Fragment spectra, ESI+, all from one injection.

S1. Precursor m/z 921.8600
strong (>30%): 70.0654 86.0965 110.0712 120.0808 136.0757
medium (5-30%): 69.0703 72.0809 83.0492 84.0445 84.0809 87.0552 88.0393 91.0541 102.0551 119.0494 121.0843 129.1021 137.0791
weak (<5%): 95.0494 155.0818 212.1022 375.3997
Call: Low-mass fragments fit 136.0757 C8H10NO+, 120.0808 C8H10N+, 110.0712 C5H8N3+, 102.0551 C4H8NO2+, 91.0541 C7H7+, 88.0393 C3H6NO2+, 87.0552 C3H7N2O+, 86.0965 C5H12N+, 84.0809 C5H10N+, 84.0445 C4H6NO+, 83.0492 C5H7O+, 72.0809 C4H10N+, 70.0654 C4H8N+, 69.0703 C5H9+. Retention time: 4.5 min.

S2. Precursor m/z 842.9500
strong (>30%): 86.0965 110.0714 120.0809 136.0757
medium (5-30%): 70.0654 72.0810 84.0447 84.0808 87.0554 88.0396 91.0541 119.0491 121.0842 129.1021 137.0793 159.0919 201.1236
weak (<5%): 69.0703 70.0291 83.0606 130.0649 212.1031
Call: Low-mass fragments fit 159.0919 C10H11N2+, 136.0757 C8H10NO+, 120.0809 C8H10N+, 110.0714 C5H8N3+, 91.0541 C7H7+, 88.0396 C3H6NO2+, 87.0554 C3H7N2O+, 86.0965 C5H12N+, 84.0808 C5H10N+, 84.0447 C4H6NO+, 72.0810 C4H10N+, 70.0654 C4H8N+. Retention time: 4.4 min.

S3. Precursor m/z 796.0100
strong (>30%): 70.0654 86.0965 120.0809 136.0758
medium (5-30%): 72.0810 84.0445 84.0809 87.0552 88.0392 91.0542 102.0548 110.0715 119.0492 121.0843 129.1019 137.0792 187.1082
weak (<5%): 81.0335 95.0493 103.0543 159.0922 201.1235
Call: Low-mass fragments fit 136.0758 C8H10NO+, 120.0809 C8H10N+, 102.0548 C4H8NO2+, 91.0542 C7H7+, 88.0392 C3H6NO2+, 87.0552 C3H7N2O+, 86.0965 C5H12N+, 84.0809 C5H10N+, 84.0445 C4H6NO+, 72.0810 C4H10N+, 70.0654 C4H8N+. Retention time: 4.3 min.

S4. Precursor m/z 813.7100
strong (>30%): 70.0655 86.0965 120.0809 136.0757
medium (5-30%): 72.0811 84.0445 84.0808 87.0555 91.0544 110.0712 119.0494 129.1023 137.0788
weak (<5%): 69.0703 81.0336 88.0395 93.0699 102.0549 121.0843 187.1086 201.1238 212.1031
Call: Low-mass fragments fit 136.0757 C8H10NO+, 129.1023 C6H13N2O+, 120.0809 C8H10N+, 110.0712 C5H8N3+, 91.0544 C7H7+, 87.0555 C3H7N2O+, 86.0965 C5H12N+, 84.0808 C5H10N+, 84.0445 C4H6NO+, 72.0811 C4H10N+, 70.0655 C4H8N+. Retention time: 4.3 min.

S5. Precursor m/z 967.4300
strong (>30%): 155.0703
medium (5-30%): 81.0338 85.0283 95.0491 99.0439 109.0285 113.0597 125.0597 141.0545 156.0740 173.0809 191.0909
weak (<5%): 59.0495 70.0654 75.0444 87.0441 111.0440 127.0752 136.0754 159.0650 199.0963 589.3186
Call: Low-mass fragments fit 155.0703 C8H11O3+, 141.0545 C7H9O3+, 125.0597 C7H9O2+, 113.0597 C6H9O2+, 109.0285 C6H5O2+, 99.0439 C5H7O2+, 95.0491 C6H7O+, 85.0283 C4H5O2+, 81.0338 C5H5O+. Retention time: 5.3 min.

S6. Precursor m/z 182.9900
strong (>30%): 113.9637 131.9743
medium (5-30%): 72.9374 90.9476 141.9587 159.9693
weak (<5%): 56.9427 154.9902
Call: Likely inorganic or metal-containing ion. (p = 0.80). Retention time: 5.7 min.

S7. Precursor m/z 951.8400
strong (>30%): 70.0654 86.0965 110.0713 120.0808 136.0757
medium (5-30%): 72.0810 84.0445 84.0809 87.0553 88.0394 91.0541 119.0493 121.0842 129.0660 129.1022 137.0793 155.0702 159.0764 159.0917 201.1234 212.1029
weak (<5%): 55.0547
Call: Low-mass fragments fit 159.0917 C10H11N2+, 159.0764 C6H11N2O3+, 155.0702 C8H11O3+, 136.0757 C8H10NO+, 129.1022 C6H13N2O+, 129.0660 C5H9N2O2+, 120.0808 C8H10N+, 110.0713 C5H8N3+, 91.0541 C7H7+, 88.0394 C3H6NO2+, 87.0553 C3H7N2O+, 86.0965 C5H12N+, 84.0809 C5H10N+, 84.0445 C4H6NO+, 72.0810 C4H10N+, 70.0654 C4H8N+. Retention time: 4.4 min.

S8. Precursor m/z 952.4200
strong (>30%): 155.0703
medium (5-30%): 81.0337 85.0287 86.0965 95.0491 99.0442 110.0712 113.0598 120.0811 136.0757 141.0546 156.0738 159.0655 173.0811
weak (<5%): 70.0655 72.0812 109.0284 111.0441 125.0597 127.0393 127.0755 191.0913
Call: Low-mass fragments fit 155.0703 C8H11O3+, 141.0546 C7H9O3+, 136.0757 C8H10NO+, 120.0811 C8H10N+, 113.0598 C6H9O2+, 110.0712 C5H8N3+, 99.0442 C5H7O2+, 95.0491 C6H7O+, 86.0965 C5H12N+, 85.0287 C4H5O2+, 81.0337 C5H5O+. Retention time: 5.4 min.

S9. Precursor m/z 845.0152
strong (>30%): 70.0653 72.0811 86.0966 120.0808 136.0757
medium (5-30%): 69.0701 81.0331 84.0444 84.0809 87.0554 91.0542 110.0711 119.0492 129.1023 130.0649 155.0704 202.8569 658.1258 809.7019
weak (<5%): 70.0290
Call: Low-mass fragments fit 155.0704 C8H11O3+, 136.0757 C8H10NO+, 130.0649 C9H8N+, 129.1023 C6H13N2O+, 120.0808 C8H10N+, 110.0711 C5H8N3+, 91.0542 C7H7+, 87.0554 C3H7N2O+, 86.0966 C5H12N+, 84.0809 C5H10N+, 84.0444 C4H6NO+, 72.0811 C4H10N+, 70.0653 C4H8N+, 69.0701 C5H9+. Retention time: 4.9 min.

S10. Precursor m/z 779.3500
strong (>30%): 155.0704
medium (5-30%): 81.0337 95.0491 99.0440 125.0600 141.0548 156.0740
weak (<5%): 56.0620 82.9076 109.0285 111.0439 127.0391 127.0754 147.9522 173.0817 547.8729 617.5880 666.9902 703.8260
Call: Low-mass fragments fit 155.0704 C8H11O3+, 141.0548 C7H9O3+, 125.0600 C7H9O2+, 99.0440 C5H7O2+, 95.0491 C6H7O+, 81.0337 C5H5O+. Retention time: 5.2 min.

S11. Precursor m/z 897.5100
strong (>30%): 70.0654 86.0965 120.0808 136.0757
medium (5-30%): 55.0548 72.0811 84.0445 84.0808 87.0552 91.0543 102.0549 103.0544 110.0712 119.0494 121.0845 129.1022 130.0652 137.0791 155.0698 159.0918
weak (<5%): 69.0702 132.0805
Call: Low-mass fragments fit 159.0918 C10H11N2+, 136.0757 C8H10NO+, 130.0652 C9H8N+, 129.1022 C6H13N2O+, 120.0808 C8H10N+, 110.0712 C5H8N3+, 103.0544 C8H7+, 102.0549 C4H8NO2+, 91.0543 C7H7+, 87.0552 C3H7N2O+, 86.0965 C5H12N+, 84.0808 C5H10N+, 84.0445 C4H6NO+, 72.0811 C4H10N+, 70.0654 C4H8N+, 55.0548 C4H7+. Retention time: 4.7 min.

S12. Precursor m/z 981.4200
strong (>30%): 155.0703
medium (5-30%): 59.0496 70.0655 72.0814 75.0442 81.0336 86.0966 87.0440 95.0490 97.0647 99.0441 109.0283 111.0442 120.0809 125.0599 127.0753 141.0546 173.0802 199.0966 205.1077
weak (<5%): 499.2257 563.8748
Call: Low-mass fragments fit 155.0703 C8H11O3+, 141.0546 C7H9O3+, 127.0753 C7H11O2+, 125.0599 C7H9O2+, 120.0809 C8H10N+, 111.0442 C6H7O2+, 109.0283 C6H5O2+, 99.0441 C5H7O2+, 97.0647 C6H9O+, 95.0490 C6H7O+, 87.0440 C4H7O2+, 86.0966 C5H12N+, 81.0336 C5H5O+, 75.0442 C3H7O2+, 72.0814 C4H10N+, 70.0655 C4H8N+, 59.0496 C3H7O+. Retention time: 4.9 min.

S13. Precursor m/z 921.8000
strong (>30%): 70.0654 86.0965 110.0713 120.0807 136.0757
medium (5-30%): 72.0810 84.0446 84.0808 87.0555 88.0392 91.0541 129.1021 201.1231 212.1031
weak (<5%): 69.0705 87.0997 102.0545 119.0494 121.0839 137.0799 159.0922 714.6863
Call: Low-mass fragments fit 136.0757 C8H10NO+, 120.0807 C8H10N+, 110.0713 C5H8N3+, 91.0541 C7H7+, 88.0392 C3H6NO2+, 87.0555 C3H7N2O+, 86.0965 C5H12N+, 84.0808 C5H10N+, 84.0446 C4H6NO+, 72.0810 C4H10N+, 70.0654 C4H8N+. Retention time: 4.6 min.

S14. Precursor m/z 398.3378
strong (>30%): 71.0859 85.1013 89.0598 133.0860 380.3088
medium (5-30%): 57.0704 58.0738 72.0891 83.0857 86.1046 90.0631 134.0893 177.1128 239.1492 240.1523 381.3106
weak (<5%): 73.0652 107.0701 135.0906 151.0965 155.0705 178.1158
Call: Low-mass fragments fit 133.0860 C6H13O3+, 89.0598 C4H9O2+, 85.1013 C6H13+, 83.0857 C6H11+, 71.0859 C5H11+, 57.0704 C4H9+. Retention time: 6.0 min.

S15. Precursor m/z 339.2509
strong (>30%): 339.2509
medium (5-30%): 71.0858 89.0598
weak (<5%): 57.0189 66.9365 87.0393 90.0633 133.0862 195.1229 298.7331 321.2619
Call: Tentatively 2-(2-hydroxyethoxy)ethyl tetradecanoate, CCCCCCCCCCCCCC(=O)OCCOCCO or a related isomer (C18H36O4, [M+Na]+). This scan alone may not settle the call. (p = 0.60). Retention time: 5.8 min.
Possible structures for C18H36O4 [M+Na]+ (probability): 2-(2-hydroxyethoxy)ethyl tetradecanoate, CCCCCCCCCCCCCC(=O)OCCOCCO, p=0.60; other, p=0.40
Fragment ions: 71.0858: C5H11+; 339.2509: C18H36NaO4+ (precursor)

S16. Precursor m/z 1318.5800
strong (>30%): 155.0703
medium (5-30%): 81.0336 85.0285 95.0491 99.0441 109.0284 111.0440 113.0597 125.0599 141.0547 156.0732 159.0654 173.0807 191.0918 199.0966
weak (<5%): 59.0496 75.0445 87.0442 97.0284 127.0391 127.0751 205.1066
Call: Low-mass fragments fit 159.0654 C7H11O4+, 155.0703 C8H11O3+, 141.0547 C7H9O3+, 125.0599 C7H9O2+, 113.0597 C6H9O2+, 111.0440 C6H7O2+, 109.0284 C6H5O2+, 99.0441 C5H7O2+, 95.0491 C6H7O+, 85.0285 C4H5O2+, 81.0336 C5H5O+. Retention time: 5.1 min.

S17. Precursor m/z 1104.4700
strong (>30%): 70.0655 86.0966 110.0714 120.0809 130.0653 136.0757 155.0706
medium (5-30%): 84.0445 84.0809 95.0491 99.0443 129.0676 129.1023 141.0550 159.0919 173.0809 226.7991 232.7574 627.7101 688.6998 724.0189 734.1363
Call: Low-mass fragments fit 159.0919 C10H11N2+, 155.0706 C8H11O3+, 141.0550 C7H9O3+, 136.0757 C8H10NO+, 130.0653 C9H8N+, 129.1023 C6H13N2O+, 120.0809 C8H10N+, 110.0714 C5H8N3+, 99.0443 C5H7O2+, 95.0491 C6H7O+, 86.0966 C5H12N+, 84.0809 C5H10N+, 84.0445 C4H6NO+, 70.0655 C4H8N+. Retention time: 5.4 min.

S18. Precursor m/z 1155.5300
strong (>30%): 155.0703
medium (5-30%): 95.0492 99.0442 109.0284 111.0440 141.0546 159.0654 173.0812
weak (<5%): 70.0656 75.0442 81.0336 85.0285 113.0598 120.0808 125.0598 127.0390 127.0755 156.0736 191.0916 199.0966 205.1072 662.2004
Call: Low-mass fragments fit 159.0654 C7H11O4+, 155.0703 C8H11O3+, 141.0546 C7H9O3+, 111.0440 C6H7O2+, 109.0284 C6H5O2+, 99.0442 C5H7O2+, 95.0492 C6H7O+. Retention time: 5.1 min.

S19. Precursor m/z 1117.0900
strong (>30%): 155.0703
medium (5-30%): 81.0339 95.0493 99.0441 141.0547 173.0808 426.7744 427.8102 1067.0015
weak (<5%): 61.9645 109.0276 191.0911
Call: Low-mass fragments fit 155.0703 C8H11O3+, 141.0547 C7H9O3+, 99.0441 C5H7O2+, 95.0493 C6H7O+, 81.0339 C5H5O+. Retention time: 5.3 min.

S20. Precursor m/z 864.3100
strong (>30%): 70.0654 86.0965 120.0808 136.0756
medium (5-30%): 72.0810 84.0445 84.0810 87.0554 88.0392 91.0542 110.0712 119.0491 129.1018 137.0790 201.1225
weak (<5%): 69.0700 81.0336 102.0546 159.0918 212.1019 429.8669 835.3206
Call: Low-mass fragments fit 136.0756 C8H10NO+, 120.0808 C8H10N+, 110.0712 C5H8N3+, 91.0542 C7H7+, 88.0392 C3H6NO2+, 87.0554 C3H7N2O+, 86.0965 C5H12N+, 84.0810 C5H10N+, 84.0445 C4H6NO+, 72.0810 C4H10N+, 70.0654 C4H8N+. Retention time: 4.5 min.

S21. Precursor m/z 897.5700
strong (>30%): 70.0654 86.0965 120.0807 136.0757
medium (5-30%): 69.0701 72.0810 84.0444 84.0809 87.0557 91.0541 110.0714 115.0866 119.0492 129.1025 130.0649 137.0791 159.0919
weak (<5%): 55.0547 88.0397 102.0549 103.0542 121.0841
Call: Low-mass fragments fit 159.0919 C10H11N2+, 136.0757 C8H10NO+, 130.0649 C9H8N+, 129.1025 C6H13N2O+, 120.0807 C8H10N+, 115.0866 C5H11N2O+, 110.0714 C5H8N3+, 91.0541 C7H7+, 87.0557 C3H7N2O+, 86.0965 C5H12N+, 84.0809 C5H10N+, 84.0444 C4H6NO+, 72.0810 C4H10N+, 70.0654 C4H8N+, 69.0701 C5H9+. Retention time: 4.7 min.

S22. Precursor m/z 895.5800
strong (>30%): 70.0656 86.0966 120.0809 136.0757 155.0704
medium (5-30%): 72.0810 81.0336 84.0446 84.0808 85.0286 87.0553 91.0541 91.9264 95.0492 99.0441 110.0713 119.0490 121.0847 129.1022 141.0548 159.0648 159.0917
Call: Low-mass fragments fit 159.0917 C10H11N2+, 155.0704 C8H11O3+, 141.0548 C7H9O3+, 136.0757 C8H10NO+, 129.1022 C6H13N2O+, 120.0809 C8H10N+, 110.0713 C5H8N3+, 99.0441 C5H7O2+, 95.0492 C6H7O+, 91.0541 C7H7+, 87.0553 C3H7N2O+, 86.0966 C5H12N+, 85.0286 C4H5O2+, 84.0808 C5H10N+, 84.0446 C4H6NO+, 81.0336 C5H5O+, 72.0810 C4H10N+, 70.0656 C4H8N+. Retention time: 4.9 min.

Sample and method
Organism: Homo sapiens
MS platform: Q Exactive
Time: 19:00 h
Extract: 80% methanol
Material: saliva
Dataset: SEED - Saliva Dataset
Accession: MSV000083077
